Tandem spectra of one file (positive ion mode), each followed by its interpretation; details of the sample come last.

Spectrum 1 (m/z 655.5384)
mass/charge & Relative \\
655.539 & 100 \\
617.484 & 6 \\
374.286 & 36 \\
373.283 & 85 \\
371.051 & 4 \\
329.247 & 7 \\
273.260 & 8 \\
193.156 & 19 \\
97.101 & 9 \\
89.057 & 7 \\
C39H72N2NaO4+; most likely C39H72N2O4 as [M+Na]+. No structure assigned. Likely class: Carboxylic acids and derivatives. This ion alone may not settle the call. Confidence 0.83. RT 731 s.
Fragment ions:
- 97.101 C7H13+
- 193.156 C11H22NaO+
- 329.247 C22H33O2+
- 655.539 precursor

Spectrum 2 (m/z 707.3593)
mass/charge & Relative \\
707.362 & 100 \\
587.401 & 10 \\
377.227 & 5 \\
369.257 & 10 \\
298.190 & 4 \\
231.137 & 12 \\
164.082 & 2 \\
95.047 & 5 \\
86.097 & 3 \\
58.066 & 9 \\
Fragments with one fitting formula: 86.097 C5H12N+, 58.066 C3H8N+. Often a marker: 86.097 (leucine or isoleucine immonium); isomers are possible. RT 724 s.

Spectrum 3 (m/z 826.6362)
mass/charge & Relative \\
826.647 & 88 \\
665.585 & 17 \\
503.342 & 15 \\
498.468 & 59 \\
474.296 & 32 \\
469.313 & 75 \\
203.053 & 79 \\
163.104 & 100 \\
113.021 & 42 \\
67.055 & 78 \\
Tentative composition C45H89NNaO10+. RT 726 s.

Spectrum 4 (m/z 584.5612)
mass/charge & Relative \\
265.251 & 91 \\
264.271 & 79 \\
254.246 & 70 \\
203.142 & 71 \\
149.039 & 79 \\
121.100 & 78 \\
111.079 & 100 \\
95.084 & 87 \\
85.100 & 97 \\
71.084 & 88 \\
Tentative composition C36H74NO4+. RT 728 s.

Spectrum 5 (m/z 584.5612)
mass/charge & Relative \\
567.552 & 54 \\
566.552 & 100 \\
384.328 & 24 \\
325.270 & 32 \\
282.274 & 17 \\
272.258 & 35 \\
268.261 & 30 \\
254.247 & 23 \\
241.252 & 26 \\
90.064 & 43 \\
C36H74NO4+; most likely C36H73NO4 as [M+H]+. No structure assigned. Much of the strong signal is not assigned to this ion. RT 728 s.

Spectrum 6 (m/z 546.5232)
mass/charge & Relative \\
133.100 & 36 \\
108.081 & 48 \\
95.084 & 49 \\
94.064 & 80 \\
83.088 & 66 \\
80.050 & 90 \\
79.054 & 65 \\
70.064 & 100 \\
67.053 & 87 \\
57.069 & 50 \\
A weak lead: Cer 36:2;O2, C36H69NO3, [M+H-H2O]+. A better scan would help confirm this. Confidence 0.60. RT 725 s.
Fragment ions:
- 57.069 C4H9+
- 67.053 C5H7+
- 70.064 C4H8N+
- 79.054 C6H7+
- 80.050 C5H6N+
- 133.100 C10H13+

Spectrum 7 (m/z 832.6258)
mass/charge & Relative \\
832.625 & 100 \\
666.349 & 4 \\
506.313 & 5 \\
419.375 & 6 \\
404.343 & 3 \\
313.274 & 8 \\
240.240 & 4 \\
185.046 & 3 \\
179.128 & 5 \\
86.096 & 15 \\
Likely the lipid HexCer 41:3;O3 (C47H87NO9, [M+Na]+). A better scan would help confirm this. Confidence 0.84. RT 735 s.
Fragment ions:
- 86.096 C5H12N+
- 179.128 C8H19O4+
- 185.046 C11H7NO2+•
- 313.274 C19H37O3+
- 404.343 C30H44+•
- 419.375 C27H49NO2+•
- 832.625 precursor

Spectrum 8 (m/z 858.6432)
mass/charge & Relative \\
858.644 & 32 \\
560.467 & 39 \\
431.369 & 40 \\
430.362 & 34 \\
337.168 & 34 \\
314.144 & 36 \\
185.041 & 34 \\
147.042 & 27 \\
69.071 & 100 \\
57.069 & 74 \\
Fragments with one fitting formula: 69.071 C5H9+, 57.069 C4H9+. RT 723 s.

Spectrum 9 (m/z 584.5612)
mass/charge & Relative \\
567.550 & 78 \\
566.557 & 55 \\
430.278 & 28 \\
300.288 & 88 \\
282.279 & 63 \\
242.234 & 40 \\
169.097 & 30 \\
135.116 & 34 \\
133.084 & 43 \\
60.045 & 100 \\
A weak lead: Cer 36:0;O3, C36H73NO4, [M+H]+. RT 729 s.

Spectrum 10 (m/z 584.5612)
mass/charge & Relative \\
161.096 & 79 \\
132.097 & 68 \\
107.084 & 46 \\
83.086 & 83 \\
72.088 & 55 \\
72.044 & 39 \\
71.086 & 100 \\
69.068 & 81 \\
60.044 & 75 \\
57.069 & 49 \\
Tentative composition C36H74NO4+. Confidence 0.90. RT 729 s.
Fragment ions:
- 71.086 C5H11+
- 83.086 C6H11+
- 107.084 C8H11+
- 161.096 C11H13O+

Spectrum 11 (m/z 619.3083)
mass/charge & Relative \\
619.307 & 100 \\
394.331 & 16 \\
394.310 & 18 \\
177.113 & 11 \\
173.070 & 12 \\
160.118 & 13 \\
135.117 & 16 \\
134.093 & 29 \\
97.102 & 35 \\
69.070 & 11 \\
Fragments with one fitting formula: 135.117 C10H15+, 97.102 C7H13+, 69.070 C5H9+. RT 724 s.

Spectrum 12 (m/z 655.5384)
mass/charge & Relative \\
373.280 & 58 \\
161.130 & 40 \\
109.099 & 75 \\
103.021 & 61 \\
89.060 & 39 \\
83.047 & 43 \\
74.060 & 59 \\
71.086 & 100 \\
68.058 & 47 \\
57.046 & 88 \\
C39H72N2NaO4+; most likely C39H72N2O4 as [M+Na]+. No structure assigned. Likely class: Carboxylic acids and derivatives. This ion alone may not settle the call. Confidence 0.82. RT 734 s.
Fragment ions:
- 71.086 C5H11+
- 74.060 C3H8NO+
- 83.047 C3H8NaO+
- 373.280 C21H38N2NaO2+

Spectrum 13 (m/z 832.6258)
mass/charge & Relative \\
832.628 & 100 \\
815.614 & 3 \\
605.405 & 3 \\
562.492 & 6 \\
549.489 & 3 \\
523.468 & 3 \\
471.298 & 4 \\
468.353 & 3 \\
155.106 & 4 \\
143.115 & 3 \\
Likely the lipid HexCer 41:3;O3 (C47H87NO9, [M+Na]+). A better scan would help confirm this. Confidence 0.85. RT 732 s.
Fragment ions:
- 155.106 C9H15O2+
- 468.353 C23H50NO8+
- 549.489 C35H65O4+
- 832.628 precursor

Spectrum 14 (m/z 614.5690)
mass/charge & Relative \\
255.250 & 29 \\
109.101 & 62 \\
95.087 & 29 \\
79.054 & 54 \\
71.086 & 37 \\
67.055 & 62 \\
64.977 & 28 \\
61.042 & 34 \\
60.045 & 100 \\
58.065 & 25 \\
A weak lead: Cer 37:0;O4, C37H75NO5, [M+H]+. A better scan would help confirm this. Confidence 0.64. RT 727 s.
Fragment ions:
- 58.065 C3H8N+
- 60.045 C2H6NO+
- 67.055 C5H7+
- 71.086 C5H11+
- 79.054 C6H7+
- 109.101 C8H13+

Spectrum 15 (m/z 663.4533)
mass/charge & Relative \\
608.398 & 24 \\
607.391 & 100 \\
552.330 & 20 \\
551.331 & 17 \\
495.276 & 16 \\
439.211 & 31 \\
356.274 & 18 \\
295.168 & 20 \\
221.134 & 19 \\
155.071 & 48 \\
C42H64O4P+; most likely C42H63O4P as [M+H]+. No structure assigned. RT 727 s.

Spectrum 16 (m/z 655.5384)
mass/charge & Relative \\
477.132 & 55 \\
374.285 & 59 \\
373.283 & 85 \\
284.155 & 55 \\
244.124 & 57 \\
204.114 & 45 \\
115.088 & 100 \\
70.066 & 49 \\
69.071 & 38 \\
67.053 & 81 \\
Tentative composition C39H72N2NaO4+. This ion alone may not settle the call. RT 733 s.

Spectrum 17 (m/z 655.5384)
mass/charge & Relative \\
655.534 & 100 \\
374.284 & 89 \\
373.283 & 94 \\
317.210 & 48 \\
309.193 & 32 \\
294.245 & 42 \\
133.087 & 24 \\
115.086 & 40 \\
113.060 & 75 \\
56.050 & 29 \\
C39H72N2NaO4+; most likely C39H72N2O4 as [M+Na]+. No structure assigned. Likely class: Carboxylic acids and derivatives. This ion alone may not settle the call. Confidence 0.83. RT 733 s.
Fragment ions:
- 56.050 C3H6N+
- 113.060 C6H9O2+
- 115.086 C5H11N2O+
- 317.210 C20H29O3+
- 655.534 precursor

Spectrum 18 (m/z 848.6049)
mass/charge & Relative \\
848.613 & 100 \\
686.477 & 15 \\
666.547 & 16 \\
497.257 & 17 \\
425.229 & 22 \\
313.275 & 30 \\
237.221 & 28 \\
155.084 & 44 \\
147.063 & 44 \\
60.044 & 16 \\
Fragments with one fitting formula: 60.044 C2H6NO+. RT 726 s.

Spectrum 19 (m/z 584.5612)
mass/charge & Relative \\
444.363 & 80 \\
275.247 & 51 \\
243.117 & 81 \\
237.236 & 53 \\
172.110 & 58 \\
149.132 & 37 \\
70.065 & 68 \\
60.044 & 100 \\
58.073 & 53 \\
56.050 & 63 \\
A weak lead: Cer 36:0;O3, C36H73NO4, [M+H]+. RT 731 s.

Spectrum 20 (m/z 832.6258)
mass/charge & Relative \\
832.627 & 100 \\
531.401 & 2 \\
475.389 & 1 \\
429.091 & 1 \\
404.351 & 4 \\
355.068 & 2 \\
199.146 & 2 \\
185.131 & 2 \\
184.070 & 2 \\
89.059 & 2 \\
Fragments with one fitting formula: 89.059 C4H9O2+. Often a marker: 89.059 (polyethylene glycol unit); isomers are possible. RT 727 s.

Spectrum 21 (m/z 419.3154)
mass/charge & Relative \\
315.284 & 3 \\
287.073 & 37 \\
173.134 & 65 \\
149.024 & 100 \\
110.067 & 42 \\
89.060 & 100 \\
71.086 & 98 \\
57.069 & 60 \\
C26H43O4+; most likely C26H42O4 as [M+H]+. No structure assigned. Likely class: Benzene and substituted derivatives. Confidence 0.89. RT 733 s.
Fragment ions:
- 71.086 C5H11+
- 149.024 C8H5O3+
Possible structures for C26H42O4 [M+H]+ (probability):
- Diisononyl phthalate, CC(C)CCCCCCOC(=O)c1ccccc1C(=O)OCCCCCCC(C)C 0.21
- Octyl decyl phthalate, CCCCCCCCCCOC(=O)c1ccccc1C(=O)OCCCCCCCC 0.05
- Bis(3,5,5-trimethylhexyl) phthalate, CC(CCOC(=O)c1ccccc1C(=O)OCCC(C)CC(C)(C)C)CC(C)(C)C 0.04
- other 0.70

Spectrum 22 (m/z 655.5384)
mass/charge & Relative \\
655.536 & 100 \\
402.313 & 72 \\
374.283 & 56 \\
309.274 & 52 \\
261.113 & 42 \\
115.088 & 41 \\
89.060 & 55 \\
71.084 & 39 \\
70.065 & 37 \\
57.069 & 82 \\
Tentative composition C39H72N2NaO4+. This ion alone may not settle the call. Confidence 0.85. RT 734 s.
Fragment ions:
- 57.069 C4H9+
- 70.065 C4H8N+
- 309.274 C18H38NaO2+
- 402.313 C26H42O3+•
- 655.536 precursor

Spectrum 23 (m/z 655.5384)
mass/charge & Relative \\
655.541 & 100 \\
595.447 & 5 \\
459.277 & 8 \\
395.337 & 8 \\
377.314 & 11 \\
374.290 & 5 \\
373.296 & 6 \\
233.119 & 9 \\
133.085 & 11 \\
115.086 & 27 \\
C39H72N2NaO4+; most likely C39H72N2O4 as [M+Na]+. No structure assigned. Likely class: Carboxylic acids and derivatives. This ion alone may not settle the call. Confidence 0.82. RT 734 s.
Fragment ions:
- 115.086 C5H11N2O+
- 373.296 C24H39NO2+•
- 395.337 C25H44N2Na+
- 655.541 precursor

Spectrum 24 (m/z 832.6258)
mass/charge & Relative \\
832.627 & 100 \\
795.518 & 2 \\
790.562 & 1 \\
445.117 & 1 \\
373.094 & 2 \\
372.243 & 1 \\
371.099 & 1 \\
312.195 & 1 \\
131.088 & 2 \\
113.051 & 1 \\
Tentative composition C47H87NNaO9+. A better scan would help confirm this. RT 727 s.

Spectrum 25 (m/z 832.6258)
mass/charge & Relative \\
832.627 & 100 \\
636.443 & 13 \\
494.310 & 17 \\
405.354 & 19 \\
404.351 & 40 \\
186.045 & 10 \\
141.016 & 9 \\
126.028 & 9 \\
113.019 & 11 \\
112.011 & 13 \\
Likely the lipid HexCer 41:3;O3 (C47H87NO9, [M+Na]+). A better scan would help confirm this. Confidence 0.83. RT 727 s.
Fragment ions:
- 141.016 C4H6NaO4+
- 832.627 precursor

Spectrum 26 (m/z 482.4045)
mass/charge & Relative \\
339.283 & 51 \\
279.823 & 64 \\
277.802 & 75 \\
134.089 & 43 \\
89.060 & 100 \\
The ion is C25H56NO7+. A better scan would help confirm this. Much of the strong signal is not assigned to this ion. RT 725 s.

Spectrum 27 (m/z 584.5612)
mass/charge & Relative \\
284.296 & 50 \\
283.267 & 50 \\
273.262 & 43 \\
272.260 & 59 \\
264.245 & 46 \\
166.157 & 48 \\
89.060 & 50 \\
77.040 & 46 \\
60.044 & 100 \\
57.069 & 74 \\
Tentative composition C36H74NO4+. RT 731 s.

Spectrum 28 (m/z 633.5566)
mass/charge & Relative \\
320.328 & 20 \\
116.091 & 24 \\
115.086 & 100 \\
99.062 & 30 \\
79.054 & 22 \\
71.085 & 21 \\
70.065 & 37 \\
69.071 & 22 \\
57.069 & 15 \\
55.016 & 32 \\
Tentative composition C39H73N2O4+. Likely class: Carboxylic acids and derivatives. A better scan would help confirm this. Confidence 0.87. RT 731 s.
Fragment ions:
- 57.069 C4H9+
- 69.071 C5H9+
- 70.065 C4H8N+
- 71.085 C5H11+
- 79.054 C6H7+
- 115.086 C5H11N2O+
- 320.328 C22H42N+

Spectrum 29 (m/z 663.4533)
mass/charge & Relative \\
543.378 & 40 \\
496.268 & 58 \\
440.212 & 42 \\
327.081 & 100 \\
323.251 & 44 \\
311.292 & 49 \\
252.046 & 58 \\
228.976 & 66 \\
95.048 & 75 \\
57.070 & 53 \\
The ion is C42H64O4P+. A better scan would help confirm this. RT 727 s.

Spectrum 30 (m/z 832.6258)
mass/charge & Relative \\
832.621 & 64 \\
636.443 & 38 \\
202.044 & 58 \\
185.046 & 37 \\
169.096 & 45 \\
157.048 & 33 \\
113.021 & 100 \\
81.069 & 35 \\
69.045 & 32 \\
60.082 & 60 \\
Likely the lipid HexCer 41:3;O3 (C47H87NO9, [M+Na]+). A better scan would help confirm this. Confidence 0.82. RT 735 s.
Fragment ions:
- 81.069 C6H9+
- 113.021 C3H6NaO3+
- 185.046 C11H7NO2+•
- 832.621 precursor

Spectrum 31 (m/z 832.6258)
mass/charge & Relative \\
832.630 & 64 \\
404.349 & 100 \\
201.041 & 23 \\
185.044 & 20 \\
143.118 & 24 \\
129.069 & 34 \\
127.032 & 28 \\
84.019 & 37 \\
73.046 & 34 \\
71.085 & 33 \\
Likely the lipid HexCer 41:3;O3 (C47H87NO9, [M+Na]+). A better scan would help confirm this. Confidence 0.85. RT 733 s.
Fragment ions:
- 71.085 C5H11+
- 129.069 C10H9+
- 185.044 C8H9O5+
- 201.041 C11H7NO3+•
- 832.630 precursor

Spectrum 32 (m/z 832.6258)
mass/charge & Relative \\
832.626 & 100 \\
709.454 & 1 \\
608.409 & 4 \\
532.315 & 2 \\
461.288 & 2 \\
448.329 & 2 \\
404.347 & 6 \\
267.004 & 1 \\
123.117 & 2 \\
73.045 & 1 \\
Likely the lipid HexCer 41:3;O3 (C47H87NO9, [M+Na]+). A better scan would help confirm this. Confidence 0.85. RT 730 s.
Fragment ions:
- 123.117 C9H15+
- 404.347 C24H47NNaO2+
- 461.288 C25H42NaO6+
- 608.409 C32H59NNaO8+
- 832.626 precursor

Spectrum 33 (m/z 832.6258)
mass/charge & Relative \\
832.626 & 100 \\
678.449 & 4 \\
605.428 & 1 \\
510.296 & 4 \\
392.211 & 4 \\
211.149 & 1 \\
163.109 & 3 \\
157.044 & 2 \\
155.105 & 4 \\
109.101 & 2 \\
Likely the lipid HexCer 41:3;O3 (C47H87NO9, [M+Na]+). A better scan would help confirm this. Confidence 0.85. RT 730 s.
Fragment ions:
- 109.101 C8H13+
- 155.105 C9H15O2+
- 163.109 C9H16NaO+
- 678.449 C36H65NNaO9+ (loss of C11H22)
- 832.626 precursor

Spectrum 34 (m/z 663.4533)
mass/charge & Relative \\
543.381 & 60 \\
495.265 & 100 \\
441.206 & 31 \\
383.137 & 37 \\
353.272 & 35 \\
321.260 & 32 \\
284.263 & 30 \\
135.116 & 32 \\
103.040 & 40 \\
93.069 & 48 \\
The ion is C42H64O4P+. A better scan would help confirm this. RT 727 s.

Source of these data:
Organism or sample type: Tunicata
Mass spectrometer: 6545 Q-TOF LC/MS
Preparation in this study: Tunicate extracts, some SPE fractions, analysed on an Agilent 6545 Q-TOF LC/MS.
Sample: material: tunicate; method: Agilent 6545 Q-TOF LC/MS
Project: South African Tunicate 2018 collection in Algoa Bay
